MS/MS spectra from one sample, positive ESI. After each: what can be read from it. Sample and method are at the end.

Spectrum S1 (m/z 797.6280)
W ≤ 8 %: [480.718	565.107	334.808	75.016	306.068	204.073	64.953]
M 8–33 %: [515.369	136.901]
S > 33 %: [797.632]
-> Composition C48H86NaO7+; not identified further. Another ion of the same compound would help confirm this.

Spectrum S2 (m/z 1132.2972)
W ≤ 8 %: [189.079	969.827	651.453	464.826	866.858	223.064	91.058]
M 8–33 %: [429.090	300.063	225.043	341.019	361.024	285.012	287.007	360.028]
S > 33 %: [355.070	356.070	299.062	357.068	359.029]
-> Reads as siloxane background ion. Estimated probability 0.95.

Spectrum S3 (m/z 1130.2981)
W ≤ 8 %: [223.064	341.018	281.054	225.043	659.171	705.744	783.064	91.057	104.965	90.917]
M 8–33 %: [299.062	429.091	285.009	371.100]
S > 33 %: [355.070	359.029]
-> Reads as siloxane background ion. Estimated probability 0.95.

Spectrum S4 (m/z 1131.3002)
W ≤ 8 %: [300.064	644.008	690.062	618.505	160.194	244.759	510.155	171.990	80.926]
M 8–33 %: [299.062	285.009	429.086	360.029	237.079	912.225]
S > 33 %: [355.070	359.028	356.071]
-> Reads as siloxane background ion. Estimated probability 0.95.

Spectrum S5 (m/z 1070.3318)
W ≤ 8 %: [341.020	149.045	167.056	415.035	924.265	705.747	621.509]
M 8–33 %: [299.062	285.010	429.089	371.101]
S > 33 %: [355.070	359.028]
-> Reads as siloxane background ion. Estimated probability 0.95.

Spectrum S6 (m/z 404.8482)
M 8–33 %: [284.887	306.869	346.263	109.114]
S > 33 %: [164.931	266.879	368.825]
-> Reads as inorganic or metal-containing ion. Estimated probability 0.80.

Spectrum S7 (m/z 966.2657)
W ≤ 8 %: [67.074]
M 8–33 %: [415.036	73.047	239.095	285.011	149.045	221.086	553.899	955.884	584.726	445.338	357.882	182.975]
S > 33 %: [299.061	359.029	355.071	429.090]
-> Reads as siloxane background ion. Estimated probability 0.95.

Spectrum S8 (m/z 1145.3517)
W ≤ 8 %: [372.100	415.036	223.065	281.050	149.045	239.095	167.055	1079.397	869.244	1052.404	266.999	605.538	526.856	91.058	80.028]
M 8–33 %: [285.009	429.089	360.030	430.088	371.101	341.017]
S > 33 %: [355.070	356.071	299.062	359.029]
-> Reads as siloxane background ion. Estimated probability 0.95.

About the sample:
Species: Homo sapiens
Instrument: Thermo Q Exactive Orbitrap
Material: LNCaP AI cells
Method: positive polarity, reversed-phase C18
Extract: butanol-methanol (1:1)
This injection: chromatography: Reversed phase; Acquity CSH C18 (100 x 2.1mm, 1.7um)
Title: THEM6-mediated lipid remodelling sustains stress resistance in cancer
